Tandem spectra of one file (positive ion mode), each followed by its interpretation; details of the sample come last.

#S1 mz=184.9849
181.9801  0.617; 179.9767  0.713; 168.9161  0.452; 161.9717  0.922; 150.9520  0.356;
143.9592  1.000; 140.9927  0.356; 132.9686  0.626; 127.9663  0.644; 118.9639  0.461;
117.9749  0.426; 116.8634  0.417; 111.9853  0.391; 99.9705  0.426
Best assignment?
Reads as inorganic or metal-containing ion. A better scan would help confirm this. Retention 566 s.

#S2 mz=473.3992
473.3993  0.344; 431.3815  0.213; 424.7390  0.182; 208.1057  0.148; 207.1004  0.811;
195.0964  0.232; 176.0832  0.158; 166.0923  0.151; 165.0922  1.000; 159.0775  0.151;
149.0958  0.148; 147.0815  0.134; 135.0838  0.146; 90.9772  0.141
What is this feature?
Likely alpha-TOCHOPHERYL ACETATE, CC(=O)Oc1c(C)c(C)c2c(c1C)CCC(C)(CCCC(C)CCCC(C)CCCC(C)C)O2 or a close isomer (C31H52O3, [M+H]+). Class: Prenol lipids. Retention 569 s.
Possible structures for C31H52O3 [M+H]+ (probability): alpha-TOCHOPHERYL ACETATE, CC(=O)Oc1c(C)c(C)c2c(c1C)CCC(C)(CCCC(C)CCCC(C)CCCC(C)C)O2 (34%); CC(=O)Oc1c(C)c(C)c2c(c1C)CCC(C)(CCCCC(C)CCCC(C)CCC(C)C)O2 (19%); CCC(C)CCCC(C)CCCC(C)CCC1(C)CCc2c(C)c(OC(C)=O)c(C)c(C)c2O1 (5%); CCC(CCCC(C)CCCC(C)C)CCC1(C)CCc2c(C)c(OC(C)=O)c(C)c(C)c2O1 (5%); not listed (37%)
Peak assignments: 147.0815 C10H11O+; 149.0958 C10H13O+; 165.0922 C10H13O2+; 207.1004 C12H15O3+; 473.3993 C31H53O3+ precursor

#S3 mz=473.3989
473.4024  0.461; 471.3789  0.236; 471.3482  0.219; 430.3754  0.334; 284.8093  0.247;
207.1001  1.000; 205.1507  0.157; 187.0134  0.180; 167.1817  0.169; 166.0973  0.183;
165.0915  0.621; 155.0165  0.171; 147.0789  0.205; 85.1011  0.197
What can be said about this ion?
[M+H]+ of C31H52O3; a weak lead is alpha-TOCHOPHERYL ACETATE, CC(=O)Oc1c(C)c(C)c2c(c1C)CCC(C)(CCCC(C)CCCC(C)CCCC(C)C)O2 or something close to it. Some main peaks are unassigned, so the spectrum may be mixed. Retention 570 s.

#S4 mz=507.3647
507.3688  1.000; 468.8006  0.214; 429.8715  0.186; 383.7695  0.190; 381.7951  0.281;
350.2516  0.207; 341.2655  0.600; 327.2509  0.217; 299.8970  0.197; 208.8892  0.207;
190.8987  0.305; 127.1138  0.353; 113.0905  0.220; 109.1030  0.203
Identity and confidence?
Ion formula probably C28H52NaO6+. Another ion of the same compound would help confirm this. Some main peaks are unassigned, so the spectrum may be mixed. Retention 570 s.

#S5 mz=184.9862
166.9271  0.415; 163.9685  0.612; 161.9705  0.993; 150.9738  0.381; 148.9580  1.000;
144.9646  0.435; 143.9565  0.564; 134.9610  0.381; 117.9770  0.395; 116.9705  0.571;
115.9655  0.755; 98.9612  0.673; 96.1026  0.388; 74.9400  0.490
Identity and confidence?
Reads as inorganic or metal-containing ion. A better scan would help confirm this. Retention 573 s.

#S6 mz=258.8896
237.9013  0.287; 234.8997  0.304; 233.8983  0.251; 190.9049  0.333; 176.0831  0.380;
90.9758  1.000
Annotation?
Reads as inorganic or metal-containing ion. A better scan would help confirm this. Retention 577 s.

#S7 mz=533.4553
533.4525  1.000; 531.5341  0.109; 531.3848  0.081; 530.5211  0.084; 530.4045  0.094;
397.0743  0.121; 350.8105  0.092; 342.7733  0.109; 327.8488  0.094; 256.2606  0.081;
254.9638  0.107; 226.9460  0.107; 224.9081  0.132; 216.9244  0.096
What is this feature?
Ion formula probably C34H61O4+. Another ion of the same compound would help confirm this. Retention 578 s.

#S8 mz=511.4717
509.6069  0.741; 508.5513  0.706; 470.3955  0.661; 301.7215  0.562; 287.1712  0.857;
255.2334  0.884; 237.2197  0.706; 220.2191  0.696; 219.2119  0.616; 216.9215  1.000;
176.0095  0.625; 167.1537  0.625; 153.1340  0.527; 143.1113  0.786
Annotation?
Ion formula probably C32H63O4+. A better scan would help confirm this. Some main peaks are unassigned, so the spectrum may be mixed. Retention 579 s.

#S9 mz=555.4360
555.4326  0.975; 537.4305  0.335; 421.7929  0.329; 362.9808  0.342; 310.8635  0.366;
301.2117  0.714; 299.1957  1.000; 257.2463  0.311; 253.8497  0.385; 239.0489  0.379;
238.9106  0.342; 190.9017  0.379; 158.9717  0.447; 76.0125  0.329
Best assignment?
Ion formula probably C34H60NaO4+. Another ion of the same compound would help confirm this. Some main peaks are unassigned, so the spectrum may be mixed. Retention 583 s.

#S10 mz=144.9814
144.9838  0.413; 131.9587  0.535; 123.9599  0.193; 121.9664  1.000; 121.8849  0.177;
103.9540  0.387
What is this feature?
Ion formula probably C2H7ClO3P+. Some main peaks are unassigned, so the spectrum may be mixed. Retention 584 s.

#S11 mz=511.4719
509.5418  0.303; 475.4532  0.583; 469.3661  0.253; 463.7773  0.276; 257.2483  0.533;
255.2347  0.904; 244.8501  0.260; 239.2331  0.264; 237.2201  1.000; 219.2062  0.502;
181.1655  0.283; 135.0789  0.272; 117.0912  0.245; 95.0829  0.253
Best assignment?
Ion formula probably C32H63O4+. Some main peaks are unassigned, so the spectrum may be mixed. Retention 584 s.

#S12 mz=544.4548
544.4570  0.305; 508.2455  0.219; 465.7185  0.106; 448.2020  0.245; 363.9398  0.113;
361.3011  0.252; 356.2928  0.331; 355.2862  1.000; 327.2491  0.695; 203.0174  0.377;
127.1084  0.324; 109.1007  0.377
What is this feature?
Ion formula probably C31H62NO6+. Retention 586 s.

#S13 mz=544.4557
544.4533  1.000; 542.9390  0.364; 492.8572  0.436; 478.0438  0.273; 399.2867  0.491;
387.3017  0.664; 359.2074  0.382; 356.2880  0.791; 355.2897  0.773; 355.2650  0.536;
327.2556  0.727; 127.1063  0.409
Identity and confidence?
Ion formula probably C31H62NO6+. Retention 587 s.

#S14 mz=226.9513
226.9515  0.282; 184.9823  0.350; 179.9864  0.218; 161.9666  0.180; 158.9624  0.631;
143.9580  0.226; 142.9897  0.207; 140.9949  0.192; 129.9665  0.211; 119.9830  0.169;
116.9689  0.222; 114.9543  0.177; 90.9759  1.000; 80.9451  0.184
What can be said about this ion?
Reads as inorganic or metal-containing ion. A better scan would help confirm this. Retention 590 s.

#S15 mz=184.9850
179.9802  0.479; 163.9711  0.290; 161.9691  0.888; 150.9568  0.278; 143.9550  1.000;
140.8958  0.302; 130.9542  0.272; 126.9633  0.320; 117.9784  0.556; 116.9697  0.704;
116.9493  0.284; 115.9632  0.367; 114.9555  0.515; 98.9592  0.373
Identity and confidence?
Reads as inorganic or metal-containing ion. A better scan would help confirm this. Retention 596 s.

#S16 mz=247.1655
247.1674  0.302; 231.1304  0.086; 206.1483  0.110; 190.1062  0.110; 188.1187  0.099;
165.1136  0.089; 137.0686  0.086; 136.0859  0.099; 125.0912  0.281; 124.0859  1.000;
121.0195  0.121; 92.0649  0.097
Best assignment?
Ion formula probably C12H19N6+. A better scan would help confirm this. Retention 596 s.
Peak assignments: 124.0859 C6H10N3+ (C6H9N3 lost); 136.0859 C7H10N3+ (C5H9N3 lost); 165.1136 C8H13N4+ (C4H6N2 lost); 188.1187 C11H14N3+ (CH5N3 lost); 247.1674 C12H19N6+ precursor

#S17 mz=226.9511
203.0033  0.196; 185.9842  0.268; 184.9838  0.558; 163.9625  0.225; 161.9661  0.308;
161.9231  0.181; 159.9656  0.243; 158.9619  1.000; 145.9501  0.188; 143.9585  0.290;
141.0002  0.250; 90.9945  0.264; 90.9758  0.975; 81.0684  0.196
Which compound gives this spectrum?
Reads as inorganic or metal-containing ion. Retention 597 s.

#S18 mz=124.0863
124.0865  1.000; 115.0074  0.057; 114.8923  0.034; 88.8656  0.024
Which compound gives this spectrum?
Ion formula probably C6H10N3+. A better scan would help confirm this. Retention 597 s.

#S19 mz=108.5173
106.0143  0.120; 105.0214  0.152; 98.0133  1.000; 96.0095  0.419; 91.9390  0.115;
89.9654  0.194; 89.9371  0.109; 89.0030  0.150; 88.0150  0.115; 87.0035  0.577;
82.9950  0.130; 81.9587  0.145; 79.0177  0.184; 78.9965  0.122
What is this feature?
No annotation. Retention 598 s.

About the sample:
Study organism: Homo sapiens
Instrument: maXis
Material: personal beauty product
Method: UPLC-Q-TOF maXis positive mode
Data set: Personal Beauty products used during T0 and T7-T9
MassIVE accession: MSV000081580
